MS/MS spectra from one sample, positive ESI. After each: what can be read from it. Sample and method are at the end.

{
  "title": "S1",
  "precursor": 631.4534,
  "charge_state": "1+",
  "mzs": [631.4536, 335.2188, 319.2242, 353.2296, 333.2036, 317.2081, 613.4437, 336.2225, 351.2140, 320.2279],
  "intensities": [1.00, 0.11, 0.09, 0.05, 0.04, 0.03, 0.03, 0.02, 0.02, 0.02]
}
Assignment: C36H64NaO7+; most likely C36H64O7 as [M+Na]+. No structure assigned. Observed at 350 s.

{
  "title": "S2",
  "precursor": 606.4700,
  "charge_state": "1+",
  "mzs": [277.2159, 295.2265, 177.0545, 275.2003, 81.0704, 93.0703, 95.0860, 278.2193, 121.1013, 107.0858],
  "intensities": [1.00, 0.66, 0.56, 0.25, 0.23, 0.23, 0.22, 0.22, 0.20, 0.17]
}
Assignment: Tentative composition C36H64NO6+. Observed at 357 s.
Annotated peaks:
  295.2265: C18H31O3+
  277.2159: C18H29O2+
  275.2003: C18H27O2+
  177.0545: C10H9O3+
  121.1013: C9H13+
  107.0858: C8H11+
  95.0860: C7H11+
  93.0703: C7H9+
  81.0704: C6H9+

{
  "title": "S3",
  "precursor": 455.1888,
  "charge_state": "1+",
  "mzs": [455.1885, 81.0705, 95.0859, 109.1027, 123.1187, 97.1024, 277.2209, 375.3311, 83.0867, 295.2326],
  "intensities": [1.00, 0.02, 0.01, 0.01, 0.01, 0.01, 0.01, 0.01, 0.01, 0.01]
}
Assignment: The ion is C20H32NaO10+. Another ion of the same compound would help confirm this. Observed at 347 s.

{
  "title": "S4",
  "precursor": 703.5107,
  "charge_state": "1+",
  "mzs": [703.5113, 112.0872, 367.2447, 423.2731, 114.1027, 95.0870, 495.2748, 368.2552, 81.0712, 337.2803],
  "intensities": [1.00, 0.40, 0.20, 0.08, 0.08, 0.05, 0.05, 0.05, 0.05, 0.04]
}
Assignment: Tentative composition C40H72NaO8+. Another ion of the same compound would help confirm this. Observed at 363 s.

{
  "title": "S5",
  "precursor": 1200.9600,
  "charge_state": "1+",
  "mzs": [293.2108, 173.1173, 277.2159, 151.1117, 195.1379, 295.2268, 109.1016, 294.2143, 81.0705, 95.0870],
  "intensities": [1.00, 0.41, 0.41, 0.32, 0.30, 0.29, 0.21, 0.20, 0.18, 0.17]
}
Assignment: By mass alone: 109.1016 C8H13+, 81.0705 C6H9+. No formula scored well. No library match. Observed at 362 s.

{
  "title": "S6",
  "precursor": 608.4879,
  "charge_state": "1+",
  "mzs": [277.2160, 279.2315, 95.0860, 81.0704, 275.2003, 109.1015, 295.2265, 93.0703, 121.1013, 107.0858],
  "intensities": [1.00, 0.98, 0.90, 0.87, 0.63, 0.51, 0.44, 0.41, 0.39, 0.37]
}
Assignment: Tentative composition C36H66NO6+. Observed at 351 s.
Annotated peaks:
  295.2265: C18H31O3+
  277.2160: C18H29O2+
  275.2003: C18H27O2+
  121.1013: C9H13+
  109.1015: C8H13+
  107.0858: C8H11+
  95.0860: C7H11+
  93.0703: C7H9+
  81.0704: C6H9+

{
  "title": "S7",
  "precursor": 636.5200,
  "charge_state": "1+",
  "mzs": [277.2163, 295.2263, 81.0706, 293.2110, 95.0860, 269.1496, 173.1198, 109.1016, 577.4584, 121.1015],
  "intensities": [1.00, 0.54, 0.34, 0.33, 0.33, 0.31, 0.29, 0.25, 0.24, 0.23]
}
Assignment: By mass alone: 121.1015 C9H13+, 109.1016 C8H13+, 95.0860 C7H11+, 81.0706 C6H9+. No formula scored well. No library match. Observed at 362 s.

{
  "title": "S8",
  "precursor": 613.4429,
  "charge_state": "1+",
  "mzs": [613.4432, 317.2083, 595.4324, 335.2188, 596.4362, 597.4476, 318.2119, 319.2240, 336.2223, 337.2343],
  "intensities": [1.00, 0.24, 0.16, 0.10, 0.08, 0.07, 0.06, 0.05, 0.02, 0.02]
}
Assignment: C36H62NaO6+; most likely C36H62O6 as [M+Na]+. No structure assigned. Observed at 353 s.

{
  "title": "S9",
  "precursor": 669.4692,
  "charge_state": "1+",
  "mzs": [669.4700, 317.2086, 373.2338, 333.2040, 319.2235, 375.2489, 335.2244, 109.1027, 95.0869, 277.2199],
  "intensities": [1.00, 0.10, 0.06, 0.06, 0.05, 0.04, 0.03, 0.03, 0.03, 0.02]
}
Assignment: Tentative composition C39H66NaO7+. Another ion of the same compound would help confirm this. Observed at 364 s.

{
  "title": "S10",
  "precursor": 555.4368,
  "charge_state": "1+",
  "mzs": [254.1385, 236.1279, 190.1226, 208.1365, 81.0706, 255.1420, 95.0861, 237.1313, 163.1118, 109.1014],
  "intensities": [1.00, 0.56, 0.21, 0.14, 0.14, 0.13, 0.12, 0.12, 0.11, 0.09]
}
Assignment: Tentative composition C31H59N2O6+. Observed at 359 s.
Annotated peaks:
  254.1385: C13H20NO4+
  236.1279: C13H18NO3+
  190.1226: C12H16NO+
  163.1118: C11H15O+
  109.1014: C8H13+
  95.0861: C7H11+
  81.0706: C6H9+

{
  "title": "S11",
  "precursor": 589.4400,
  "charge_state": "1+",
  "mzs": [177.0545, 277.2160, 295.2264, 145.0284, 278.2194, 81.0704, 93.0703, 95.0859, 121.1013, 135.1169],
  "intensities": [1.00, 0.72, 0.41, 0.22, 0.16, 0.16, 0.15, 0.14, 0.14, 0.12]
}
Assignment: By mass alone: 135.1169 C10H15+, 121.1013 C9H13+, 95.0859 C7H11+, 93.0703 C7H9+, 81.0704 C6H9+. No formula scored well. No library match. Observed at 355 s.

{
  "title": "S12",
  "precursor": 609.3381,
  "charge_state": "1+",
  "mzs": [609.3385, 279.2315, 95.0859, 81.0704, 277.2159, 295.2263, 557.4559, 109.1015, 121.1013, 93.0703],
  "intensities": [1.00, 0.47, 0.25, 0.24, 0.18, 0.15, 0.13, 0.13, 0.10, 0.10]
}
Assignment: Tentative composition C34H50NaO8+. Another ion of the same compound would help confirm this. Observed at 348 s.
Annotated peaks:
  609.3385: C34H50NaO8+ precursor
  295.2263: C16H32NaO3+
  121.1013: C9H13+
  109.1015: C8H13+
  95.0859: C7H11+
  93.0703: C7H9+
  81.0704: C6H9+

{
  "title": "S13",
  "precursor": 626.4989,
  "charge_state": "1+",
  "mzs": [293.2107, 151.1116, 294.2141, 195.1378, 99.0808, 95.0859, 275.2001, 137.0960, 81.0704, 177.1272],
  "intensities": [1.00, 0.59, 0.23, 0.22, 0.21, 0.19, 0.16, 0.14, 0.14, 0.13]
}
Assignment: C36H68NO7+; most likely C36H64O7 as [M+NH4]+. No structure assigned. Another ion of the same compound would help confirm this. Observed at 352 s.
Annotated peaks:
  195.1378: C12H19O2+
  177.1272: C12H17O+
  151.1116: C10H15O+
  137.0960: C9H13O+
  99.0808: C6H11O+
  95.0859: C7H11+
  81.0704: C6H9+

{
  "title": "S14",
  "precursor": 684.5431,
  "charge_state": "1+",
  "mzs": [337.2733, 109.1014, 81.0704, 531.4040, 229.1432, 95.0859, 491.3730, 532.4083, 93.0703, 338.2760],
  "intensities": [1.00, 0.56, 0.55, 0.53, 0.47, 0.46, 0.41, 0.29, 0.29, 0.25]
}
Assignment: By mass alone: 109.1014 C8H13+, 95.0859 C7H11+, 93.0703 C7H9+, 81.0704 C6H9+. No formula scored well. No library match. Observed at 352 s.

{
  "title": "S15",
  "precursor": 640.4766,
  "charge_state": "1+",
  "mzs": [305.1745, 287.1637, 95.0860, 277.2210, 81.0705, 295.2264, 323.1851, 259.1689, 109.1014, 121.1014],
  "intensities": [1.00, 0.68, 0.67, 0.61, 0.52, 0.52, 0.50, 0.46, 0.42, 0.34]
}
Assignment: By mass alone: 121.1014 C9H13+, 109.1014 C8H13+, 95.0860 C7H11+, 81.0705 C6H9+. No formula scored well. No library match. Observed at 353 s.

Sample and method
Organism: Zea mays
Mass spectrometer: Q-Exactive
Study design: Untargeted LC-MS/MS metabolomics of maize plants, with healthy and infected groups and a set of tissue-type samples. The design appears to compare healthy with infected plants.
Run details: method: Q-Exactive LC-MS/MS
Title: 3D-Maize I
Tags: Maize, Metabolomics, LC-MS/MS
